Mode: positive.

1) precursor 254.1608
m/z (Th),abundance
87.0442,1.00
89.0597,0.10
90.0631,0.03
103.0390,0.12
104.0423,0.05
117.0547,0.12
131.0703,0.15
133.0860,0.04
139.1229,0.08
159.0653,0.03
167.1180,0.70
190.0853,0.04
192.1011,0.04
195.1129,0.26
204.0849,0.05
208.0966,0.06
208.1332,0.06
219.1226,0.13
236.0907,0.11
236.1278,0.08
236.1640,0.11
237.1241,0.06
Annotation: Ion C10H24NO6+, likely [M+NH4]+ of C10H20O6; structure open. This scan alone may not settle the call. (p = 0.88). RT = 2.5 min.
Peak formulas, by exact mass: 87.0442: C4H7O2+ | 89.0597: C4H9O2+ | 103.0390: C4H7O3+ | 117.0547: C5H9O3+ | 131.0703: C6H11O3+ | 219.1226: C10H19O5+ loss of H2O + NH3
Possible structures for C10H20O6 [M+NH4]+ (probability): 1,4,7,10,13-pentaoxacyclopentadecan-2-ol, OC1COCCOCCOCCOCCO1: 4% | methyl 3-[2-[2-(2-hydroxyethoxy)ethoxy]ethoxy]propanoate, COC(=O)CCOCCOCCOCCO: 3% | 2-[2-[2-(2-hydroxyethoxy)ethoxy]ethoxy]ethyl acetate, CC(=O)OCCOCCOCCOCCO (in silico): 3% | none of these: 90%

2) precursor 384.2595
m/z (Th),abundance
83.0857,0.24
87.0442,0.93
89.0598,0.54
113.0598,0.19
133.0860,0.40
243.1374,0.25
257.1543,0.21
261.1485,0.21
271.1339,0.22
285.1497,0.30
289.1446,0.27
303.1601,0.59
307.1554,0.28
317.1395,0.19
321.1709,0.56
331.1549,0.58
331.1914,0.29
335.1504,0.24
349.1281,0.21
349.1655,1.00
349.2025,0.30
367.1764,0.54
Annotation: Best ion formula, uncertain: C17H38NO8+. The call may need more than this one scan. Some main peaks are unassigned, so the spectrum may be mixed. RT = 6.8 min

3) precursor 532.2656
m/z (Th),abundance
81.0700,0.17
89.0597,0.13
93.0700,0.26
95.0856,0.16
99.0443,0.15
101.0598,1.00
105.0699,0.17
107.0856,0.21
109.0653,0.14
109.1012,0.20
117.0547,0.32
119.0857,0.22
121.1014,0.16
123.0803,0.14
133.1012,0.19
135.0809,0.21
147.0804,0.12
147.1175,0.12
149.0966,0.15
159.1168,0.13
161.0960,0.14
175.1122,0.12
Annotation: Formula candidates: C27H38N3O8+ (score 0.45, explains 100%). Small ions: 161.0960 C11H13O+, 159.1168 C12H15+, 149.0966 C10H13O+, 135.0809 C9H11O+, 133.1012 C10H13+, 123.0803 C8H11O+, 121.1014 C9H13+, 119.0857 C9H11+, 117.0547 C5H9O3+, 109.1012 C8H13+, 109.0653 C7H9O+, 107.0856 C8H11+, 105.0699 C8H9+, 101.0598 C5H9O2+, 99.0443 C5H7O2+, 95.0856 C7H11+, 93.0700 C7H9+, 89.0597 C4H9O2+, 81.0700 C6H9+. RT = 9.8 min

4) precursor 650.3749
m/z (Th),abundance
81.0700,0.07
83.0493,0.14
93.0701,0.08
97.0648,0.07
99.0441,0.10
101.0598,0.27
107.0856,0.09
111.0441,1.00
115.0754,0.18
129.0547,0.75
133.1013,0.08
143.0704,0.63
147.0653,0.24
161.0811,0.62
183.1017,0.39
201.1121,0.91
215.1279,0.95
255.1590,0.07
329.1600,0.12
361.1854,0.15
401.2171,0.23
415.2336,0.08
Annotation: Ion C31H56NO13+, likely [M+NH4]+ of C31H52O13; structure open. (p = 0.89). RT = 9.9 min.
Peak formulas, by exact mass: 81.0700: C6H9+ | 83.0493: C5H7O+ | 93.0701: C7H9+ | 97.0648: C6H9O+ | 99.0441: C5H7O2+ | 101.0598: C5H9O2+ | 107.0856: C8H11+ | 111.0441: C6H7O2+ | 115.0754: C6H11O2+ | 129.0547: C6H9O3+ | 133.1013: C10H13+ | 143.0704: C7H11O3+ | 147.0653: C6H11O4+ | 161.0811: C7H13O4+ | 183.1017: C10H15O3+ | 201.1121: C10H17O4+ | 215.1279: C11H19O4+ | 255.1590: C14H23O4+ | 329.1600: C16H25O7+ | 361.1854: C17H29O8+ | 401.2171: C20H33O8+ | 415.2336: C21H35O8+

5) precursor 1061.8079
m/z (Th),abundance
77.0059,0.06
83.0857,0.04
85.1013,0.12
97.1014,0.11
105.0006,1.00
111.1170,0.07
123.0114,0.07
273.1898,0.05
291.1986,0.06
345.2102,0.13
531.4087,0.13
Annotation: Best ion formula, uncertain: C60H117O10S2+. (p = 0.58). RT = 11.5 min.
Peak formulas, by exact mass: 77.0059: C2H5OS+ | 83.0857: C6H11+ | 85.1013: C6H13+ | 97.1014: C7H13+ | 105.0006: C3H5O2S+ | 111.1170: C8H15+ | 123.0114: C3H7O3S+ | 291.1986: C15H31O3S+ | 345.2102: C18H33O4S+
Possible structures for C30H58O5S [2M+H]+ (probability): Didodecyl 3,3'-sulphinylbispropionate, CCCCCCCCCCCCOC(=O)CC[S+]([O-])CCC(=O)OCCCCCCCCCCCC: 30% | none of these: 70%

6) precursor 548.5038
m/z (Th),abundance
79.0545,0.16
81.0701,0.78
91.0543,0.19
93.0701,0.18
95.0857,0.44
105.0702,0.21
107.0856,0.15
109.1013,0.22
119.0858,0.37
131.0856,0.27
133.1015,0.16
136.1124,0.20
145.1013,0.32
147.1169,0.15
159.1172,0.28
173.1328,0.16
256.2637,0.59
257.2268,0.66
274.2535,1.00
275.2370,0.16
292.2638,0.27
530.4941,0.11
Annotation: Tentatively the lipid Cer 35:3;O2 (C35H65NO3, [M+H]+). (p = 0.83). RT = 12.7 min.
Peak formulas, by exact mass: 79.0545: C6H7+ | 81.0701: C6H9+ | 91.0543: C7H7+ | 93.0701: C7H9+ | 95.0857: C7H11+ | 105.0702: C8H9+ | 107.0856: C8H11+ | 109.1013: C8H13+ | 119.0858: C9H11+ | 131.0856: C10H11+ | 133.1015: C10H13+ | 136.1124: C9H14N+ | 145.1013: C11H13+ | 147.1169: C11H15+ | 159.1172: C12H15+ | 173.1328: C13H17+ | 256.2637: C16H34NO+ | 257.2268: C19H29+ | 274.2535: C19H32N+ | 275.2370: C19H31O+ | 292.2638: C19H34NO+ | 530.4941: C35H64NO2+ loss of H2O

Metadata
Source given for the study: environmental samples
Mass spectrometer: Q Exactive
Study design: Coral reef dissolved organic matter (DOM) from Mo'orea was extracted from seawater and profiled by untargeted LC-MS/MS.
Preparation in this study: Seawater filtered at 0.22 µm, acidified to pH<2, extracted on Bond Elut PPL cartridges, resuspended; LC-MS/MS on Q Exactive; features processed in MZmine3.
Material: seawater DOM (PPL extract)
Setting: coral reef, Mo'orea
Method: Q Exactive LC-MS/MS, PPL extract
Project: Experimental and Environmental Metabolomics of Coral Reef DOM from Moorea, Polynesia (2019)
